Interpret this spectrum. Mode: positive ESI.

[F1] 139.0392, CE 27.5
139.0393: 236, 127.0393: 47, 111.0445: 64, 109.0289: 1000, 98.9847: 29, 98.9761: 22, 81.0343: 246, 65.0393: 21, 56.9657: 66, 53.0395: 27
Likely Sesamol, Oc1ccc2c(c1)OCO2 (C7H6O3, [M+H]+). Class: Benzodioxoles. (p = 0.74).
Candidates for C7H6O3 [M+H]+, with the chance of each: 74% Sesamol, Oc1ccc2c(c1)OCO2; 26% not listed
Peak assignments: 81.0343 C5H5O+ loss of C2H2O2; 109.0289 C6H5O2+ loss of CH2O; 111.0445 C6H7O2+ loss of CO; 139.0393 C7H7O3+ precursor

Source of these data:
Source given for the study: Zanthoxylum armatum
Mass spectrometer: Q Exactive
Study: Reference metabolome of Zanthoxylum armatum, several tissues, redundant spectra removed
